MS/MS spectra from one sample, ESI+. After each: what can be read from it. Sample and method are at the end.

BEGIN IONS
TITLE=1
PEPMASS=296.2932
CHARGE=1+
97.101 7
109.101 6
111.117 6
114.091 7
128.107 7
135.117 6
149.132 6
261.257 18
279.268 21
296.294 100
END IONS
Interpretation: Mass differences fit NH3 to 279.268, H2O + NH3 to 261.257. A weak lead: FA 19:1 amide, C19H37NO, [M+H]+. (p = 0.69). RT 26.7 min.

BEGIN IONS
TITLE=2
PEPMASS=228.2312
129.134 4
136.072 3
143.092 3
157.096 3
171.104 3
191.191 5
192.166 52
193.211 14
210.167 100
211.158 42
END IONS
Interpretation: Tentative composition C14H30NO+. A better scan would help confirm this. Much of the strong signal is not assigned to this ion. RT 24.9 min.

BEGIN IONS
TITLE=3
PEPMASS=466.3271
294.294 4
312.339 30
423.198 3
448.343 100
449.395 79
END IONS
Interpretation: Composition C23H49NO6P+; not identified further. A better scan would help confirm this. Much of the strong signal is not assigned to this ion. RT 26.1 min.

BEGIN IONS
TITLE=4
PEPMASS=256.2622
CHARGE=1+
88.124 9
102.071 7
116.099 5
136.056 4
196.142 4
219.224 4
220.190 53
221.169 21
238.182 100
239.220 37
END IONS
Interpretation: Tentative composition C16H34NO+. A better scan would help confirm this. Much of the strong signal is not assigned to this ion. RT 26.7 min.

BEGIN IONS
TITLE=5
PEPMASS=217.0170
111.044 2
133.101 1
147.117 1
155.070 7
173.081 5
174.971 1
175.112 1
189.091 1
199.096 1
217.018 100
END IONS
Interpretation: Mass differences fit C3H6 to 174.971. Fragments with one fitting formula: 111.044 C6H7O2+. RT 25.6 min.

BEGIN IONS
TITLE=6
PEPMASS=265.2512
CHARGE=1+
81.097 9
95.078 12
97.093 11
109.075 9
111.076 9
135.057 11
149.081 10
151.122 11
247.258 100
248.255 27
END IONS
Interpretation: Tentative composition C18H33O+. A better scan would help confirm this. Much of the strong signal is not assigned to this ion. RT 25.3 min.

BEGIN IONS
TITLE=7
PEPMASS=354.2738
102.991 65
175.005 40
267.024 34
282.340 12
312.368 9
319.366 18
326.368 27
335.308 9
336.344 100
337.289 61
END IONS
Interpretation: Tentative composition C22H37NNaO+. Another ion of the same compound would help confirm this. RT 25.6 min.

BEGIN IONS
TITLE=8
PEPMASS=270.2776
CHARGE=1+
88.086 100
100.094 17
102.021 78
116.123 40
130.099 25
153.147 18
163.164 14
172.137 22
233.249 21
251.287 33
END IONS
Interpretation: Tentative composition C17H36NO+. A better scan would help confirm this. RT 25.1 min.

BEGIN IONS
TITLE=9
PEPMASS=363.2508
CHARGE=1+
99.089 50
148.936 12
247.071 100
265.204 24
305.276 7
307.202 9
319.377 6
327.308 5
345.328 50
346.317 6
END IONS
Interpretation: Composition C22H35O4+; not identified further. A better scan would help confirm this. Much of the strong signal is not assigned to this ion. RT 26.3 min.

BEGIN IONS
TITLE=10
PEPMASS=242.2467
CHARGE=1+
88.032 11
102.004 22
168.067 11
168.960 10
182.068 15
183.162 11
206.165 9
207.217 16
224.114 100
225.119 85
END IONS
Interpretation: Tentative composition C15H32NO+. A better scan would help confirm this. Much of the strong signal is not assigned to this ion. RT 26.6 min.

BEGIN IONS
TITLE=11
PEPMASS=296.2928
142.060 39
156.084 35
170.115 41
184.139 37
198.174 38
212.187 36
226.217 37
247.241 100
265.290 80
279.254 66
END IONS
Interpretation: Composition C19H38NO+; not identified further. Much of the strong signal is not assigned to this ion. RT 25.6 min.

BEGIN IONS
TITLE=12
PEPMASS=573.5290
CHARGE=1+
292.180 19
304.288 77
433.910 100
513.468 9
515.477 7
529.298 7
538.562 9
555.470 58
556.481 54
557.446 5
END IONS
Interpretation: Composition C35H70N2NaO2+; not identified further. Another ion of the same compound would help confirm this. RT 25.2 min.

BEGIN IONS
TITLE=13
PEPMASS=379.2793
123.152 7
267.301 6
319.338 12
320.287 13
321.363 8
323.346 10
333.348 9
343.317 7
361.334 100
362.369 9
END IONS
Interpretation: Composition C21H40NaO4+; not identified further. Another ion of the same compound would help confirm this. RT 26.0 min.

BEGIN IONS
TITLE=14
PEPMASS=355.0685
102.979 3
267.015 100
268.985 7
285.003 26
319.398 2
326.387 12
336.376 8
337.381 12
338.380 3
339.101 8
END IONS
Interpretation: Reads as siloxane background ion. A better scan would help confirm this. (p = 0.93). RT 25.4 min.

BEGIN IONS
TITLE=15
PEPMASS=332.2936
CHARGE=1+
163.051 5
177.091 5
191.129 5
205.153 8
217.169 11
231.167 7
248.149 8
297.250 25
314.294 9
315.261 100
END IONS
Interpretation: Composition C22H38NO+; not identified further. A better scan would help confirm this. Much of the strong signal is not assigned to this ion. RT 26.1 min.

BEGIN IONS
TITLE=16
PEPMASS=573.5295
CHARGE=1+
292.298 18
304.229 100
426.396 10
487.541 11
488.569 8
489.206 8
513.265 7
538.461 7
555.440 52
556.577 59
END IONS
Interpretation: Composition C35H70N2NaO2+; not identified further. Another ion of the same compound would help confirm this. RT 26.2 min.

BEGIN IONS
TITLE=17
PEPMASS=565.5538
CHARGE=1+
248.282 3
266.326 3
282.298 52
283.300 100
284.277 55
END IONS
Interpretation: Tentative composition C36H71N2O2+. What was isolated is the M+2 isotope of that ion. RT 25.4 min.

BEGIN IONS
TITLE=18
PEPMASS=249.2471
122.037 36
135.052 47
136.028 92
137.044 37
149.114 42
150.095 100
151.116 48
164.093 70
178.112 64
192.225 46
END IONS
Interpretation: Not annotated. RT 24.8 min.

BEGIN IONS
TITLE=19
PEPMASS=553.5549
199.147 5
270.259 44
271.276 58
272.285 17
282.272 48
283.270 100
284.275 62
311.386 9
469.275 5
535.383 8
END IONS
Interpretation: Tentative composition C35H71N2O2+. What was isolated is the M+2 isotope of that ion. RT 26.3 min.

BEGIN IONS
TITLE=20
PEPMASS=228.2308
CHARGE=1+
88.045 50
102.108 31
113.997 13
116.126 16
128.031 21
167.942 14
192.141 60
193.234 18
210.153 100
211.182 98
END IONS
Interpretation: Tentative composition C14H30NO+. Much of the strong signal is not assigned to this ion. RT 25.9 min.

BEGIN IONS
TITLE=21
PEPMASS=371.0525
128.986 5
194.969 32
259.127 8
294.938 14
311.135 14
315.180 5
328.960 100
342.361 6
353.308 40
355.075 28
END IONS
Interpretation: Reads as metal adduct ion. A better scan would help confirm this. (p = 0.76). RT 26.6 min.

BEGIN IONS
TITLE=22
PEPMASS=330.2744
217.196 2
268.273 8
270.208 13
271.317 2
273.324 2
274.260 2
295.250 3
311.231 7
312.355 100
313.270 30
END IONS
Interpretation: Composition C20H37NNaO+; not identified further. Another ion of the same compound would help confirm this. RT 25.8 min.

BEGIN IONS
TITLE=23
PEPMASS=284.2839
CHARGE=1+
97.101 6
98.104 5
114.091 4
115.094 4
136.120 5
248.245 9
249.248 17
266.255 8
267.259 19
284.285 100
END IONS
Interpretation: Mass differences fit NH3 to 267.259, H2O + NH3 to 249.248. RT 25.3 min.

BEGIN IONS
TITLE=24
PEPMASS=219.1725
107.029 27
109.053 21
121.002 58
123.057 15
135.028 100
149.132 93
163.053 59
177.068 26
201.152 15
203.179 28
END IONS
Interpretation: Tentative composition C15H23O+. A better scan would help confirm this. Much of the strong signal is not assigned to this ion. RT 25.7 min.

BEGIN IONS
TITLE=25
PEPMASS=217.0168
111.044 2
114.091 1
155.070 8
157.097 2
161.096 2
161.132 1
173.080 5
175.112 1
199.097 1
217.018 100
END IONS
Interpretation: Fragments with one fitting formula: 111.044 C6H7O2+. RT 26.7 min.

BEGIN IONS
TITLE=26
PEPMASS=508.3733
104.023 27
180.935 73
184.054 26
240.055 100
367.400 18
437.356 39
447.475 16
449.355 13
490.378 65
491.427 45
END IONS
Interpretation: Tentative composition C26H55NO6P+. RT 25.5 min.

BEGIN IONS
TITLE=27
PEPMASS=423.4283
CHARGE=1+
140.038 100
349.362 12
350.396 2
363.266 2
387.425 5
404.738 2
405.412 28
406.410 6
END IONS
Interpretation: Tentative composition C27H55N2O+. A better scan would help confirm this. RT 26.5 min.

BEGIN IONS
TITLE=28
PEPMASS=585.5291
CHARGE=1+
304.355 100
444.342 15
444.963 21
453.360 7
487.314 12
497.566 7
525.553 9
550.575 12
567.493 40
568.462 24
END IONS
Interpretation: Composition C36H70N2NaO2+; not identified further. Another ion of the same compound would help confirm this. Much of the strong signal is not assigned to this ion. RT 25.6 min.

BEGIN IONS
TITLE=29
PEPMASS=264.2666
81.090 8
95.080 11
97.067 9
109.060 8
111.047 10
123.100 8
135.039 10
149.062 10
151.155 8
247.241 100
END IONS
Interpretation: Mass differences fit NH3 to 247.241. Tentative composition C18H34N+. (p = 0.55). RT 24.5 min.

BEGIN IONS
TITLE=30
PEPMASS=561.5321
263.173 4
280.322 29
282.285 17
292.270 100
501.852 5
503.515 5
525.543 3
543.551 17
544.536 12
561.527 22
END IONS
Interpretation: Tentative composition C34H70N2NaO2+. Another ion of the same compound would help confirm this. Much of the strong signal is not assigned to this ion. RT 26.4 min.

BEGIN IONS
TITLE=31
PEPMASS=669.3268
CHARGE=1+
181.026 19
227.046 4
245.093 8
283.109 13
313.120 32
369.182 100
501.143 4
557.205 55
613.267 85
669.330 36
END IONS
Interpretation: Mass differences fit C4H8 to 613.267. Ranked ion formulas (unconfirmed): C41H46N2NaO5+, score 0.29. RT 25.4 min.

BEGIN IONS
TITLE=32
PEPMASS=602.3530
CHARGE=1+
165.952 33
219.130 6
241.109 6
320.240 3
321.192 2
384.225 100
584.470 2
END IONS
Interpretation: [M+Na]+ of C34H49N3O5, probably Cn1c(=O)n(Cc2cc(C(C)(C)C)c(O)c(C(C)(C)C)c2)c(=O)n(Cc2cc(C(C)(C)C)c(O)c(C(C)(C)C)c2)c1=O. Likely class: Benzene and substituted derivatives. A better scan would help confirm this. (p = 0.73). RT 25.7 min.
Structure candidates for C34H49N3O5 [M+Na]+, most likely first: Cn1c(=O)n(Cc2cc(C(C)(C)C)c(O)c(C(C)(C)C)c2)c(=O)n(Cc2cc(C(C)(C)C)c(O)c(C(C)(C)C)c2)c1=O: 73%; something else: 27%

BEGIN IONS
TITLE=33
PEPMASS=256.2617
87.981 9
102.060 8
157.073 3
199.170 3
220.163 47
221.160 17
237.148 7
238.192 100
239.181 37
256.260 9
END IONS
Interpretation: Tentative composition C16H34NO+. A better scan would help confirm this. Much of the strong signal is not assigned to this ion. RT 25.7 min.

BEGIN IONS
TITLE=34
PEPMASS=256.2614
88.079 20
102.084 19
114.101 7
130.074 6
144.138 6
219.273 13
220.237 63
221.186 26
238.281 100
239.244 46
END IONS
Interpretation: Tentative composition C16H34NO+. A better scan would help confirm this. Much of the strong signal is not assigned to this ion. RT 24.6 min.

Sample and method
Organism or sample type: Homo sapiens
MS platform: LTQ Orbitrap Velos
Run details: time: 18 hours; method: lipidomics, positive mode; material: Calu-3 2B4 cells; treatment: MERS-CoV delta35 mutant infection
Dataset: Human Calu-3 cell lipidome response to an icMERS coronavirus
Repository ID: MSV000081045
